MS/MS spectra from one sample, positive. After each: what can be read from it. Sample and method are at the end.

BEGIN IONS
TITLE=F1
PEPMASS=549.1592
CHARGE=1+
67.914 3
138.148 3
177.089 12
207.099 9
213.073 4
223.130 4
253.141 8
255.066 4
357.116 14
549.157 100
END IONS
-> Best ion formula, uncertain: C24H30NaO13+. A better scan would help confirm this. RT 329 s.
Peaks:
177.089 C9H14NaO2+
207.099 C10H16NaO3+
213.073 C8H14NaO5+
223.130 C11H20NaO3+
253.141 C12H22NaO4+
255.066 C15H11O4+
357.116 C14H22NaO9+
549.157 precursor

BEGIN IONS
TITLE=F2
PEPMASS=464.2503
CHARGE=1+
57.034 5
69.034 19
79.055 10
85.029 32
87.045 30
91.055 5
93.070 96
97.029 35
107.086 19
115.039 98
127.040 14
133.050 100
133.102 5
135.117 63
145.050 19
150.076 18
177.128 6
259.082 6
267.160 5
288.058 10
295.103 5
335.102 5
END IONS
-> Tentatively CC1(C)C2C=C(COC3OC(COC4OCC(O)(CO)C4O)C(O)C(O)C3O)CC1C2 or a related isomer (C21H34O10, [M+NH4]+). RT 321 s.
Peaks:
57.034 C3H5O+
69.034 C4H5O+
79.055 C6H7+
85.029 C4H5O2+
87.045 C4H7O2+
91.055 C7H7+
93.070 C7H9+
97.029 C5H5O2+
107.086 C8H11+
115.039 C5H7O3+
127.040 C6H7O3+
133.050 C5H9O4+
133.102 C10H13+
135.117 C10H15+
145.050 C6H9O4+
150.076 C5H12NO4+
177.128 C12H17O+
259.082 C11H15O7+
267.160 C15H23O4+
295.103 C11H19O9+
Chance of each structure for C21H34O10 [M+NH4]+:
CC1(C)C2CC=C(COC3OC(COC4OCC(O)(CO)C4O)C(O)C(O)C3O)C1C2 (7%)
CC1(C)C2CC=C(COC3OC(COC4OC(CO)C(O)C4O)C(O)C(O)C3O)C1C2 (6%)
CC1(C)C2C=C(COC3OC(COC4OCC(O)(CO)C4O)C(O)C(O)C3O)CC1C2 (6%)
CC1(C)C2CC=C(COC3OC(COC4OCC(O)C(O)C4O)C(O)C(O)C3O)C1C2 (5%)
not listed (76%)

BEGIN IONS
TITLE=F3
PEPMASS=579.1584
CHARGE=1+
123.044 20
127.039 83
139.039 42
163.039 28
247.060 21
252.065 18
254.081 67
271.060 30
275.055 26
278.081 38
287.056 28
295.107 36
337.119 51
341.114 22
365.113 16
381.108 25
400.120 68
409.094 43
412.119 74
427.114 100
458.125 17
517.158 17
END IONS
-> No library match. No formula scored well. Fragments with one fitting formula: 139.039 C7H7O3+, 127.039 C6H7O3+, 123.044 C7H7O2+. RT 288 s.

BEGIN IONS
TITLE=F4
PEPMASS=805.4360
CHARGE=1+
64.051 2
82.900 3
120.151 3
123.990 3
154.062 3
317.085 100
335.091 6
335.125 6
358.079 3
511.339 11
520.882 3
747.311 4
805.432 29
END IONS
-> Best ion formula, uncertain: C41H66NaO14+. Class: Prenol lipids. RT 335 s.
Peaks:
317.085 C11H18NaO9+
335.091 C20H15O5+
335.125 C19H20NaO4+
511.339 C30H48NaO5+
805.432 precursor

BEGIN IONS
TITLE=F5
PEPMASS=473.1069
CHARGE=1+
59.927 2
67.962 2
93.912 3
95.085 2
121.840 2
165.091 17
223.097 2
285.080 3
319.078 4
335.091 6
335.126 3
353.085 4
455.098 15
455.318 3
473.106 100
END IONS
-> Best ion formula, uncertain: C21H22NaO11+. A better scan would help confirm this. RT 315 s.
Peaks:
95.085 C7H11+
165.091 C10H13O2+
223.097 C12H15O4+
319.078 C14H16NaO7+
353.085 C14H18NaO9+
455.098 C21H20NaO10+ (H2O lost)
473.106 precursor

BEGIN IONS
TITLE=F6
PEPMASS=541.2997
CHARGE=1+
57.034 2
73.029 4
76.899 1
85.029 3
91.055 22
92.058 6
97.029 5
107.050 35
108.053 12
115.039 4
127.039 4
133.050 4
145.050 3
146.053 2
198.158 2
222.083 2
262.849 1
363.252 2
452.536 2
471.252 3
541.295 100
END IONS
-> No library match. No formula scored well. Fragments with one fitting formula: 127.039 C6H7O3+, 115.039 C5H7O3+, 107.050 C7H7O+, 97.029 C5H5O2+, 91.055 C7H7+, 85.029 C4H5O2+, 73.029 C3H5O2+. RT 325 s.

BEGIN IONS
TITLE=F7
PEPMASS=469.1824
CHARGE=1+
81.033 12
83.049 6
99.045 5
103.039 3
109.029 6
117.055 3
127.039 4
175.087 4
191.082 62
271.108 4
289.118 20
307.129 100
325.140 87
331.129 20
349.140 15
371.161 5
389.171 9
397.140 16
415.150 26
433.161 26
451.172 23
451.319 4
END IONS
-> Best ion formula, uncertain: C21H29N2O10+. RT 270 s.
Peaks:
81.033 C5H5O+
83.049 C5H7O+
99.045 C5H7O2+
109.029 C6H5O2+
191.082 C10H11N2O2+
271.108 C15H15N2O3+
289.118 C15H17N2O4+
307.129 C15H19N2O5+
325.140 C15H21N2O6+
331.129 C17H19N2O5+
349.140 C17H21N2O6+
371.161 C20H23N2O5+ (CH6O5 lost)
389.171 C20H25N2O6+ (CH4O4 lost)
397.140 C21H21N2O6+ (H8O4 lost)
415.150 C21H23N2O7+ (3 H2O lost)
433.161 C21H25N2O8+ (2 H2O lost)
451.172 C21H27N2O9+ (H2O lost)

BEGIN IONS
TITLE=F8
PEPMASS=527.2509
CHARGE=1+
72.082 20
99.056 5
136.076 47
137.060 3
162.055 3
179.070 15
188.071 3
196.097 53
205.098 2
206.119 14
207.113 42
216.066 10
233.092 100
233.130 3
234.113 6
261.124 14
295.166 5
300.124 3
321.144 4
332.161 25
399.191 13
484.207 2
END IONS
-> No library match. No formula scored well. Fragments with one fitting formula: 136.076 C8H10NO+, 99.056 C4H7N2O+, 72.082 C4H10N+. RT 269 s.

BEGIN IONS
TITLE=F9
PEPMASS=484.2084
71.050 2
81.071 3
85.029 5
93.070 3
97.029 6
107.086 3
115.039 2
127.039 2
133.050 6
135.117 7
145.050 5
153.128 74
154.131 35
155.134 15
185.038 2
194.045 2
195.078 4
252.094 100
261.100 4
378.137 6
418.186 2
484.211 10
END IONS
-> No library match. No formula scored well. Fragments with one fitting formula: 153.128 C10H17O+, 135.117 C10H15+, 97.029 C5H5O2+, 85.029 C4H5O2+. RT 273 s.

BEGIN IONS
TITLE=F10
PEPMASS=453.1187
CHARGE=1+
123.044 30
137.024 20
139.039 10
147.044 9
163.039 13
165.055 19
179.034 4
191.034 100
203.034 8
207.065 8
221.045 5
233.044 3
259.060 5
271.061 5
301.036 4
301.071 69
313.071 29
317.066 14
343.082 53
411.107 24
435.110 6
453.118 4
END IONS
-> Tentatively Cinchonain-Ib, O=C1CC(c2ccc(O)c(O)c2)c2c(cc(O)c3c2OC(c2ccc(O)c(O)c2)C(O)C3)O1 or a related isomer (C24H20O9, [M+H]+). Class: Flavonoids. RT 273 s.
Peaks:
123.044 C7H7O2+
137.024 C7H5O3+
139.039 C7H7O3+
147.044 C9H7O2+
163.039 C9H7O3+
165.055 C9H9O3+
179.034 C9H7O4+
191.034 C10H7O4+
203.034 C11H7O4+
207.065 C11H11O4+
221.045 C11H9O5+
259.060 C14H11O5+
271.061 C15H11O5+
301.071 C16H13O6+
313.071 C17H13O6+
317.066 C16H13O7+
343.082 C18H15O7+
411.107 C22H19O8+ (C2H2O lost)
435.110 C24H19O8+ (H2O lost)
453.118 precursor
Chance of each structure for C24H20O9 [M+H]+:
Cinchonain-Ib, O=C1CC(c2ccc(O)c(O)c2)c2c(cc(O)c3c2OC(c2ccc(O)c(O)c2)C(O)C3)O1 (45%)
cinchonain Id, O=C1CC(c2ccc(O)c(O)c2)c2c(O)cc3c(c2O1)CC(O)C(c1ccc(O)c(O)c1)O3 (5%)
O=C1CC(c2ccc(O)c(O)c2)c2c(cc3c(c2O)CC(O)C(c2ccc(O)c(O)c2)O3)O1 (4%)
not listed (46%)

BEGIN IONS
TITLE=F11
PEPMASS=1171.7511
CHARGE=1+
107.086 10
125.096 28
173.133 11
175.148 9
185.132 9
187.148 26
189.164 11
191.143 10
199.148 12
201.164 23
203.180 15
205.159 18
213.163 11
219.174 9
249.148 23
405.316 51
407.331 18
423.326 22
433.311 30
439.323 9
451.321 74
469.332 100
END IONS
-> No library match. No formula scored well. Fragments with one fitting formula: 173.133 C13H17+, 125.096 C8H13O+, 107.086 C8H11+. RT 308 s.

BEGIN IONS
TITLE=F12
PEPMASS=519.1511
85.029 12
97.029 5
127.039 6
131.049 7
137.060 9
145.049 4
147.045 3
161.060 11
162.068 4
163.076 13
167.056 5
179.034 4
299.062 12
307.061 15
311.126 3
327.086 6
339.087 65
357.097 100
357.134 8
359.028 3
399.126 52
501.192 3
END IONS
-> C25H27O12+; most likely C25H26O12 as [M+H]+. No structure assigned. RT 303 s.
Peaks:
85.029 C4H5O2+
97.029 C5H5O2+
127.039 C6H7O3+
131.049 C9H7O+
137.060 C8H9O2+
161.060 C10H9O2+
163.076 C10H11O2+
167.056 C5H11O6+
179.034 C9H7O4+
299.062 C9H15O11+
307.061 C18H11O5+
327.086 C18H15O6+
339.087 C19H15O6+
357.097 C19H17O7+
357.134 C20H21O6+

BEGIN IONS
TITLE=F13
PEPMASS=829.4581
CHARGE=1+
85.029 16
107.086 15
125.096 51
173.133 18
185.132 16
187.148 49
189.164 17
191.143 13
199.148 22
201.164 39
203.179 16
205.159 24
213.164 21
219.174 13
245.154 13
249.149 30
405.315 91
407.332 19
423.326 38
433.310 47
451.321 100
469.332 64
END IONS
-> Tentatively CC1(C)CCC2(C(=O)OC3OC(CO)C(O)C(O)C3O)CCC3(C)C(=CCC4C5(C)CC(O)C(OC6OC(CO)C(O)C(O)C6O)C(C)(CO)C5CCC43C)C2C1O or a related isomer (C42H68O16, [M+H]+). RT 307 s.
Peaks:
85.029 C4H5O2+
107.086 C8H11+
125.096 C8H13O+
173.133 C13H17+
185.132 C14H17+
187.148 C14H19+
189.164 C14H21+
191.143 C13H19O+
199.148 C15H19+
201.164 C15H21+
203.179 C15H23+
205.159 C14H21O+
213.164 C16H21+
219.174 C15H23O+
245.154 C16H21O2+
249.149 C15H21O3+
405.315 C29H41O+
407.332 C29H43O+
423.326 C29H43O2+
433.310 C30H41O2+
451.321 C30H43O3+
469.332 C30H45O4+

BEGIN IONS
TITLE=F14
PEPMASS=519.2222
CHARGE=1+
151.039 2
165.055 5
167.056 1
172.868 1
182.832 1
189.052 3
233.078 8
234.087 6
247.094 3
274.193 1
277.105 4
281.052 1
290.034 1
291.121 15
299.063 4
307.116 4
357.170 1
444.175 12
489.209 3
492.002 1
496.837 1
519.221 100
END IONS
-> The ion is C27H35O10+. A better scan would help confirm this. RT 318 s.

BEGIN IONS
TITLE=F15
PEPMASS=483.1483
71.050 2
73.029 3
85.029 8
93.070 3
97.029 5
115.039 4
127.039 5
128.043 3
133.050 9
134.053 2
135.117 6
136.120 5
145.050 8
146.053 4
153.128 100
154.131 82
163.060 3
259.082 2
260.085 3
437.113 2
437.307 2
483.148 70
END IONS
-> Best ion formula, uncertain: C22H27O12+. A better scan would help confirm this. RT 273 s.
Peaks:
85.029 C4H5O2+
97.029 C5H5O2+
115.039 C5H7O3+
127.039 C6H7O3+
133.050 C5H9O4+
135.117 C10H15+
145.050 C6H9O4+
153.128 C10H17O+
483.148 precursor

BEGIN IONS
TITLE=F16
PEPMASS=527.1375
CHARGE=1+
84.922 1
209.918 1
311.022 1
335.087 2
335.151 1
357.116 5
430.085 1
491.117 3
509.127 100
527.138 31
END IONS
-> Best ion formula, uncertain: C21H28NaO14+. RT 309 s.
Peaks:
357.116 C14H22NaO9+
509.127 C21H26NaO13+ (H2O lost)
527.138 precursor

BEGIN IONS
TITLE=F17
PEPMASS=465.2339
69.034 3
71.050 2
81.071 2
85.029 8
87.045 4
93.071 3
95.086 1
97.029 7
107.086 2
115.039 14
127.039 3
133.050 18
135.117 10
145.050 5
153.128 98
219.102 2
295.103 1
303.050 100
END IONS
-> The ion is C21H37O11+. RT 278 s.
Peaks:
85.029 C4H5O2+
87.045 C4H7O2+
97.029 C5H5O2+
115.039 C5H7O3+
133.050 C5H9O4+
135.117 C10H15+
145.050 C6H9O4+
153.128 C10H17O+

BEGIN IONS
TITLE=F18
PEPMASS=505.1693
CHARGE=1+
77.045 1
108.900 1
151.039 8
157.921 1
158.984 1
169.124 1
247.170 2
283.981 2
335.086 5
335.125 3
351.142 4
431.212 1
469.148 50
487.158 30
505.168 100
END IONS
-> Best ion formula, uncertain: C23H30NaO11+. RT 326 s.
Peaks:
151.039 C8H7O3+
335.125 C19H20NaO4+
351.142 C16H24NaO7+
487.158 C23H28NaO10+ (H2O lost)
505.168 precursor

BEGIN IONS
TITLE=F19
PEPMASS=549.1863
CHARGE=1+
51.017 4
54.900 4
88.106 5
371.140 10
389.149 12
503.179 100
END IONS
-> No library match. Candidate ion formulas, none certain: C29H29N2O9+ 0.44. RT 274 s.

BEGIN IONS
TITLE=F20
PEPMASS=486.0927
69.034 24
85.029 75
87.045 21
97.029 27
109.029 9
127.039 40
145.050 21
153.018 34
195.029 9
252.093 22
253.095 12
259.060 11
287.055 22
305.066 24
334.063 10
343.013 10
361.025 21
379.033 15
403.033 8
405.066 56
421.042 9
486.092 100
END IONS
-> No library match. No formula scored well. Fragments with one fitting formula: 127.039 C6H7O3+, 109.029 C6H5O2+, 97.029 C5H5O2+, 87.045 C4H7O2+, 85.029 C4H5O2+, 69.034 C4H5O+. RT 263 s.

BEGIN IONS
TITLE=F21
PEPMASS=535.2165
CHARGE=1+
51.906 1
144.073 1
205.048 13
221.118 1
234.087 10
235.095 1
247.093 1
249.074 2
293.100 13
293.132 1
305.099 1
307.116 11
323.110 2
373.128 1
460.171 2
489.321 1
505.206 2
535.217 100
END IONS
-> Likely COc1cc(C(O)C(CO)Oc2c(OC)cc(CCCO)cc2OC)cc(OC)c1OC(CO)CO (C25H36O11, [M+Na]+). RT 284 s.
Peaks:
205.048 C9H10NaO4+
221.118 C13H17O3+
234.087 C11H15NaO4+•
235.095 C11H16NaO4+
249.074 C11H14NaO5+
293.100 C13H18NaO6+
293.132 C23H17+
305.099 C14H18NaO6+
323.110 C14H20NaO7+
373.128 C18H22NaO7+
505.206 C24H34NaO10+ (CH2O lost)
535.217 precursor
Chance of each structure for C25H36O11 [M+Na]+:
COc1cc(C(O)C(CO)Oc2c(OC)cc(CCCO)cc2OC)cc(OC)c1OC(CO)CO (71%)
not listed (29%)

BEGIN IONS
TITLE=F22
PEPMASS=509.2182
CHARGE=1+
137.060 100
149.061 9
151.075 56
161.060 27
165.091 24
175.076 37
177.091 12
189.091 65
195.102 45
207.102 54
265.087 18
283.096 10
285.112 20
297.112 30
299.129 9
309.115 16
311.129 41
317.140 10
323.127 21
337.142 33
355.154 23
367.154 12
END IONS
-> C29H33O8+; most likely C29H32O8 as [M+H]+. No structure assigned. RT 316 s.
Peaks:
137.060 C8H9O2+
149.061 C9H9O2+
151.075 C9H11O2+
161.060 C10H9O2+
165.091 C10H13O2+
175.076 C11H11O2+
177.091 C11H13O2+
189.091 C12H13O2+
195.102 C11H15O3+
207.102 C12H15O3+
265.087 C17H13O3+
283.096 C17H15O4+
285.112 C17H17O4+
297.112 C18H17O4+
299.129 C18H19O4+
311.129 C19H19O4+
317.140 C18H21O5+
323.127 C20H19O4+
355.154 C21H23O5+
367.154 C22H23O5+

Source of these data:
Sample origin: Quercus muehlenbergii
MS platform: Orbitrap Fusion
Study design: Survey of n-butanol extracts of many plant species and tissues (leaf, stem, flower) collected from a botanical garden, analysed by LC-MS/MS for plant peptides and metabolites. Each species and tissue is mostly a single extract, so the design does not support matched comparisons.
Material: stem
Setting: botanical garden, adult live plants
Project: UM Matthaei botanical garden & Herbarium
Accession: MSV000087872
